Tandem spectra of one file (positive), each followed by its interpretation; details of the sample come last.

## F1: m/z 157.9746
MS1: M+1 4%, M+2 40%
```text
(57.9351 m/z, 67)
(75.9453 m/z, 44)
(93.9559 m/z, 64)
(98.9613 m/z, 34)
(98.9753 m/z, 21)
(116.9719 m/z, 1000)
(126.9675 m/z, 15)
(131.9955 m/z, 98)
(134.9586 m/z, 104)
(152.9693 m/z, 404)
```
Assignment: Likely inorganic or metal-containing ion. Observed at 23.8 min.

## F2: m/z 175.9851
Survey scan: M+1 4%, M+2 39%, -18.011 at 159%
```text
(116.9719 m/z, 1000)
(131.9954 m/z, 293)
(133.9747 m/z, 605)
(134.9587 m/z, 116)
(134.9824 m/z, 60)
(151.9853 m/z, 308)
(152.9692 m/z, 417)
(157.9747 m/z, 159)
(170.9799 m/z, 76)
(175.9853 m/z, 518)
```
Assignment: Likely inorganic or metal-containing ion. Observed at 24.1 min.

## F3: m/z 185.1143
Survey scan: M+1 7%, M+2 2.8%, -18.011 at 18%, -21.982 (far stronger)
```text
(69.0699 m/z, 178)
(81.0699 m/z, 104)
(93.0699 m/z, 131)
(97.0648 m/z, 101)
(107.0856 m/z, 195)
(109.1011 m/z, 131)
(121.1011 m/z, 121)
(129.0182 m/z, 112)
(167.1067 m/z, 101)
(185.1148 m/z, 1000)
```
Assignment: Tentative formulas, best first: C8H18NaO3+ (score 0.47, explains 68%). Observed at 24.1 min.

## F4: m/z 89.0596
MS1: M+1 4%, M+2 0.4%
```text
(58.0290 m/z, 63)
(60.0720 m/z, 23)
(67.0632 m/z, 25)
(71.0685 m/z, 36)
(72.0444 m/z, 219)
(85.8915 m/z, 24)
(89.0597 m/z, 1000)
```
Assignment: Low-mass fragments fit 58.0290 C2H4NO+. Observed at 23.8 min.

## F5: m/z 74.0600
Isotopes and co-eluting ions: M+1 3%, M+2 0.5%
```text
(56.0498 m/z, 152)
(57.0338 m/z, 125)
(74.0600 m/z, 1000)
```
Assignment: Likely formula C3H7NO ([M+H]+, ion C3H8NO+). Observed at 23.4 min.
Chance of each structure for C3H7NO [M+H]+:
  Aminoacetone, CC(=O)CN: 39%
  Propanamide, CCC(N)=O: 9%
  2-aminoprop-2-en-1-ol, C=C(N)CO: 3%
  not listed: 49%
Assigned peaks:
  56.0498: C3H6N+ (loss of H2O)
  57.0338: C3H5O+ (loss of NH3)
  74.0600: C3H8NO+ (precursor)

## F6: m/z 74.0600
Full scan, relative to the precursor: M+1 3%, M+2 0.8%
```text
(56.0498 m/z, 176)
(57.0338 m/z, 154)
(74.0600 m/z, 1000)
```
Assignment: Likely formula C3H7NO ([M+H]+, ion C3H8NO+). Observed at 23.9 min.
Chance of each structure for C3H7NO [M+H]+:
  Aminoacetone, CC(=O)CN: 39%
  Propanamide, CCC(N)=O: 9%
  2-aminoprop-2-en-1-ol, C=C(N)CO: 3%
  not listed: 49%
Assigned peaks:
  56.0498: C3H6N+ (loss of H2O)
  57.0338: C3H5O+ (loss of NH3)
  74.0600: C3H8NO+ (precursor)

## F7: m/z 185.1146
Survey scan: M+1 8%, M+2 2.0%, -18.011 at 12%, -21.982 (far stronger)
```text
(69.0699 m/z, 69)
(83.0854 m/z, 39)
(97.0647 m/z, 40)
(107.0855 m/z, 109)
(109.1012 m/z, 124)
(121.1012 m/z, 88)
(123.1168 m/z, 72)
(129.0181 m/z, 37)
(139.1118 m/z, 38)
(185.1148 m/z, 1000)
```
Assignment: No annotation. Observed at 23.4 min.

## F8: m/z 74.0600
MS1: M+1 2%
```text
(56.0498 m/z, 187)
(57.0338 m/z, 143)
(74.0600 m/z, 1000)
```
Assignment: Likely formula C3H7NO ([M+H]+, ion C3H8NO+). Observed at 23.8 min.
Chance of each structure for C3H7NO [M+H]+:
  Aminoacetone, CC(=O)CN: 39%
  Propanamide, CCC(N)=O: 9%
  2-aminoprop-2-en-1-ol, C=C(N)CO: 3%
  not listed: 49%
Assigned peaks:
  56.0498: C3H6N+ (loss of H2O)
  57.0338: C3H5O+ (loss of NH3)
  74.0600: C3H8NO+ (precursor)

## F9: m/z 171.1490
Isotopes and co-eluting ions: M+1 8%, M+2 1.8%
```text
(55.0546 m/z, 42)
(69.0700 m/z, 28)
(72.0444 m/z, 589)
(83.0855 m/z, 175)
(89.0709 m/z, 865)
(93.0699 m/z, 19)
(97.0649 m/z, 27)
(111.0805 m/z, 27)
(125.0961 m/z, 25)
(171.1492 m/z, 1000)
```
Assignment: Likely formula C9H18N2O ([M+H]+, ion C9H19N2O+). Observed at 24.3 min.
Chance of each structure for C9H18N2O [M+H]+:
  3-Cyclohexyl-1,1-dimethylurea, CN(C)C(=O)NC1CCCCC1: 28%
  not listed: 72%
Assigned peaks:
  55.0546: C4H7+
  72.0444: C3H6NO+ (loss of C6H13N)
  83.0855: C6H11+ (loss of C3H8N2O)
  89.0709: C3H9N2O+ (loss of C6H10)
  171.1492: C9H19N2O+ (precursor)

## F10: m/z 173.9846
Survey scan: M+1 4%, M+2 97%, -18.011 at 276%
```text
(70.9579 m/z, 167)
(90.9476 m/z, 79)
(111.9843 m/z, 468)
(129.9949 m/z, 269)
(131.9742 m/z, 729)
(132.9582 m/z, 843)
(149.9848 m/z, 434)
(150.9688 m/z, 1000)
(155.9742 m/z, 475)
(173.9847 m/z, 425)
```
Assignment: Likely inorganic or metal-containing ion. Observed at 23.2 min.

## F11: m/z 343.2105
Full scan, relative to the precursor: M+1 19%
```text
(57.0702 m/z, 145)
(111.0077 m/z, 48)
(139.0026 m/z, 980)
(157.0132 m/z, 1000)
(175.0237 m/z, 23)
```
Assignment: Tentatively tributyl (Z)-prop-1-ene-1,2,3-tricarboxylate, CCCCOC(=O)C=C(CC(=O)OCCCC)C(=O)OCCCC or a related isomer (C18H30O6, [M+H]+). Likely class: Carboxylic acids and derivatives. Observed at 23.8 min.
Assigned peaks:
  57.0702: C4H9+
  111.0077: C5H3O3+
  157.0132: C6H5O5+

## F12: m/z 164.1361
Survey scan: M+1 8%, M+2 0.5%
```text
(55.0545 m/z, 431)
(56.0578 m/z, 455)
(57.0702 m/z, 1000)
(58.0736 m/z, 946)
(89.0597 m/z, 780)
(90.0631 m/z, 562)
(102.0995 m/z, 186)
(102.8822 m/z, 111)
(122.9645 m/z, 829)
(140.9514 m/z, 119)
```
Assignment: No annotation. Observed at 23.8 min.

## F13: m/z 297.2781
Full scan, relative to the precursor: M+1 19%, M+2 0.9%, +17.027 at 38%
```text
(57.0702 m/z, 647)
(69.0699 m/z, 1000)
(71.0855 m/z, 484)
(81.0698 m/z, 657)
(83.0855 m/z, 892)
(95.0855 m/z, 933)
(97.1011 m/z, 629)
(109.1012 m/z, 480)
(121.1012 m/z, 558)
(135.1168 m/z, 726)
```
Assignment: A weak lead: FA 18:1 methyl ester, C19H36O2, [M+H]+. Observed at 23.2 min.
Assigned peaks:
  57.0702: C4H9+
  69.0699: C5H9+
  71.0855: C5H11+
  81.0698: C6H9+
  83.0855: C6H11+
  95.0855: C7H11+
  97.1011: C7H13+
  109.1012: C8H13+
  121.1012: C9H13+
  135.1168: C10H15+

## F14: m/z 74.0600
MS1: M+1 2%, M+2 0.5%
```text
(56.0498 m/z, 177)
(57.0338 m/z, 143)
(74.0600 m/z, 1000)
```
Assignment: Likely formula C3H7NO ([M+H]+, ion C3H8NO+). Observed at 23.5 min.
Chance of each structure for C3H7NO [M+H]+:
  Aminoacetone, CC(=O)CN: 39%
  Propanamide, CCC(N)=O: 9%
  2-aminoprop-2-en-1-ol, C=C(N)CO: 3%
  not listed: 49%
Assigned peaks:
  56.0498: C3H6N+ (loss of H2O)
  57.0338: C3H5O+ (loss of NH3)
  74.0600: C3H8NO+ (precursor)

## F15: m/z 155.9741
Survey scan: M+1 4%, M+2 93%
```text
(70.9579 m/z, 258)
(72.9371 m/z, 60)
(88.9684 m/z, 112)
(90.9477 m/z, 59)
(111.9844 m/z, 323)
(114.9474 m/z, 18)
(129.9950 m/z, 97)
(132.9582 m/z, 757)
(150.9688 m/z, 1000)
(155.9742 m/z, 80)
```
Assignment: Likely inorganic or metal-containing ion. Observed at 23.3 min.

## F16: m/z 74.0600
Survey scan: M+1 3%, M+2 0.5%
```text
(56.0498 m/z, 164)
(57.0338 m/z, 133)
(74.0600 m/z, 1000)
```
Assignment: Likely formula C3H7NO ([M+H]+, ion C3H8NO+). Observed at 23.7 min.
Chance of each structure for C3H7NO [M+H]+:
  Aminoacetone, CC(=O)CN: 39%
  Propanamide, CCC(N)=O: 9%
  2-aminoprop-2-en-1-ol, C=C(N)CO: 3%
  not listed: 49%
Assigned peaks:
  56.0498: C3H6N+ (loss of H2O)
  57.0338: C3H5O+ (loss of NH3)
  74.0600: C3H8NO+ (precursor)

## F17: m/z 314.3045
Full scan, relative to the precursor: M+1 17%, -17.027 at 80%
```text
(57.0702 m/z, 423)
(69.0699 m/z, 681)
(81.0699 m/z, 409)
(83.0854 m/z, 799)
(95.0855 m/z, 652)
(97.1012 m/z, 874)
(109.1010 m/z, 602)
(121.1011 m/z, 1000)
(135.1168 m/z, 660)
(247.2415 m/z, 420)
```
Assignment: Composition C19H40NO2+; not identified further. Observed at 24.1 min.
Assigned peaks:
  57.0702: C4H9+
  69.0699: C5H9+
  81.0699: C6H9+
  83.0854: C6H11+
  95.0855: C7H11+
  97.1012: C7H13+
  109.1010: C8H13+
  121.1011: C9H13+
  135.1168: C10H15+
  247.2415: C18H31+ (loss of CH9NO2)

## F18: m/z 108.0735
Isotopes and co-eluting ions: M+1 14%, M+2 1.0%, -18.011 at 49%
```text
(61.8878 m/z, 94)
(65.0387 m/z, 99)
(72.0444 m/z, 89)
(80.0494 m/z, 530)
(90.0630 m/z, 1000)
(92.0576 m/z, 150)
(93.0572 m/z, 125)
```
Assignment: Best ion formula, uncertain: C4H11O3+. The selected precursor is its M+1 isotope peak. Observed at 23.5 min.

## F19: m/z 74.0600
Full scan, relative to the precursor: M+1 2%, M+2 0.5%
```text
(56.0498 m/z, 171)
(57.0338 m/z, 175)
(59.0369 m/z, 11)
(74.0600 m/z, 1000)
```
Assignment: Likely formula C3H7NO ([M+H]+, ion C3H8NO+). Observed at 24.2 min.
Chance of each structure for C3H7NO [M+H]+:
  Propanamide, CCC(N)=O: 37%
  Aminoacetone, CC(=O)CN: 20%
  not listed: 43%
Assigned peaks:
  56.0498: C3H6N+ (loss of H2O)
  57.0338: C3H5O+ (loss of NH3)
  74.0600: C3H8NO+ (precursor)

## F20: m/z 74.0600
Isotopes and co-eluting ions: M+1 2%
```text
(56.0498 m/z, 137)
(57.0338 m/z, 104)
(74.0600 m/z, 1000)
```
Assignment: Likely formula C3H7NO ([M+H]+, ion C3H8NO+). Observed at 23.3 min.
Chance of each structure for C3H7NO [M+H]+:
  Aminoacetone, CC(=O)CN: 39%
  Propanamide, CCC(N)=O: 9%
  2-aminoprop-2-en-1-ol, C=C(N)CO: 3%
  not listed: 49%
Assigned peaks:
  56.0498: C3H6N+ (loss of H2O)
  57.0338: C3H5O+ (loss of NH3)
  74.0600: C3H8NO+ (precursor)

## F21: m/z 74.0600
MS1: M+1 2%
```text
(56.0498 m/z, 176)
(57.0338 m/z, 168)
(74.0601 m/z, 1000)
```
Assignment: Likely formula C3H7NO ([M+H]+, ion C3H8NO+). Observed at 24.1 min.
Chance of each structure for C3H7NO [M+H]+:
  Propanamide, CCC(N)=O: 37%
  Aminoacetone, CC(=O)CN: 20%
  not listed: 43%
Assigned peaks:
  56.0498: C3H6N+ (loss of H2O)
  57.0338: C3H5O+ (loss of NH3)
  74.0601: C3H8NO+ (precursor)

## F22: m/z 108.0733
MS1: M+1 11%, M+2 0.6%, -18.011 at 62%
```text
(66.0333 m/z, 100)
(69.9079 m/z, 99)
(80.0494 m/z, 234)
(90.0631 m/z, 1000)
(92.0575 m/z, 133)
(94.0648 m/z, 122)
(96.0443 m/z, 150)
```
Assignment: Composition C4H11O3+; not identified further. The selected precursor is its M+1 isotope peak. Observed at 24.2 min.

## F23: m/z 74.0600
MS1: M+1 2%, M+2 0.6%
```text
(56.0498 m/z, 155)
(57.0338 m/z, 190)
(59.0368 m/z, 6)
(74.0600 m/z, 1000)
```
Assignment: Likely formula C3H7NO ([M+H]+, ion C3H8NO+). Observed at 24.3 min.
Chance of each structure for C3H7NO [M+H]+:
  Propanamide, CCC(N)=O: 37%
  Aminoacetone, CC(=O)CN: 20%
  not listed: 43%
Assigned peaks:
  56.0498: C3H6N+ (loss of H2O)
  57.0338: C3H5O+ (loss of NH3)
  74.0600: C3H8NO+ (precursor)

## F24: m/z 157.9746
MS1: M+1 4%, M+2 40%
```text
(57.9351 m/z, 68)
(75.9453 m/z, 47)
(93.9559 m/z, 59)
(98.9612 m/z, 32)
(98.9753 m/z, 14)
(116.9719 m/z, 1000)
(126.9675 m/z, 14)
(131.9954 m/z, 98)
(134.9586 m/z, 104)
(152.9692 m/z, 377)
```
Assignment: Likely inorganic or metal-containing ion. Observed at 23.3 min.

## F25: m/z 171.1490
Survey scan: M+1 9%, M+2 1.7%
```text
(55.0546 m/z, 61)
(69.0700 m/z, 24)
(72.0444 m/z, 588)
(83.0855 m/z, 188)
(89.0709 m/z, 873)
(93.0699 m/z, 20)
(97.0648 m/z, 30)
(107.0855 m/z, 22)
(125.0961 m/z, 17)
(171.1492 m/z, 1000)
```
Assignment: Likely formula C9H18N2O ([M+H]+, ion C9H19N2O+). Observed at 23.9 min.
Chance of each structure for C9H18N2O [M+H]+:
  3-Cyclohexyl-1,1-dimethylurea, CN(C)C(=O)NC1CCCCC1: 28%
  not listed: 72%
Assigned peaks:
  55.0546: C4H7+
  72.0444: C3H6NO+ (loss of C6H13N)
  83.0855: C6H11+ (loss of C3H8N2O)
  89.0709: C3H9N2O+ (loss of C6H10)
  171.1492: C9H19N2O+ (precursor)

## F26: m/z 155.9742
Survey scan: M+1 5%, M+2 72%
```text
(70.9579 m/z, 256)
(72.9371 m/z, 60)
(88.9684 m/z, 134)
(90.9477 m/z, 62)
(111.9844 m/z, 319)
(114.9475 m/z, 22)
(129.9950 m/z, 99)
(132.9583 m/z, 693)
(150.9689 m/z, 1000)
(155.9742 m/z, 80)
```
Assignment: Likely inorganic or metal-containing ion. Observed at 23.8 min.

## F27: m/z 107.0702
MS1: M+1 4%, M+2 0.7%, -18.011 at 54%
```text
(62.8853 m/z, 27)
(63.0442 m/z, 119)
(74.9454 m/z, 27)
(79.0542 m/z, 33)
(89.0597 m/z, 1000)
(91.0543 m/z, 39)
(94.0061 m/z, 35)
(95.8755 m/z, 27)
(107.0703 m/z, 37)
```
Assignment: [M+H]+ of C4H10O3, probably Diethylene glycol, OCCOCCO. Observed at 23.8 min.
Chance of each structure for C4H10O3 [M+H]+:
  Diethylene glycol, OCCOCCO: 71%
  not listed: 29%
Assigned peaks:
  63.0442: C2H7O2+ (loss of C2H4O)
  89.0597: C4H9O2+ (loss of H2O)
  107.0703: C4H11O3+ (precursor)

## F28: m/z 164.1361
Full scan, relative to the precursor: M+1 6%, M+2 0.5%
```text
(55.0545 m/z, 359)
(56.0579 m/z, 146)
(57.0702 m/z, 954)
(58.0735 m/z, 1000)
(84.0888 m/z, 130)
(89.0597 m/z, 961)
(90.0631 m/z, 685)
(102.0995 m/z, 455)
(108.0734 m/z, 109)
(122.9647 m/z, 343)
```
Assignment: Mass differences fit C4H8 to 108.0734. Observed at 24.2 min.

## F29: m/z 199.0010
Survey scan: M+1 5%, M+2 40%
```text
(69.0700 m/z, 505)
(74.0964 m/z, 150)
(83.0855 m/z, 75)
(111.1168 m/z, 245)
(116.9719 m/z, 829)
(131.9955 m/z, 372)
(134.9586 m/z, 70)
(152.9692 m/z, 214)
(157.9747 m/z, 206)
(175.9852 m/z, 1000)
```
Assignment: Likely inorganic or metal-containing ion. A better scan would help confirm this. Observed at 24.0 min.

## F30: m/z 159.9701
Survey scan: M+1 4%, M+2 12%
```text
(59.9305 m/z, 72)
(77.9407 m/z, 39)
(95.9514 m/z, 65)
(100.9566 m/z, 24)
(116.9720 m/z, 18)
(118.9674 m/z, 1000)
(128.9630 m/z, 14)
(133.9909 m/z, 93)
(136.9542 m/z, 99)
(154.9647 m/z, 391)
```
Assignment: Likely inorganic or metal-containing ion. Observed at 23.7 min.

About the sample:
Acquired on: Thermo Exactive Plus Orbitrap
Method: HILIC, positive mode
Run type: blank
Title: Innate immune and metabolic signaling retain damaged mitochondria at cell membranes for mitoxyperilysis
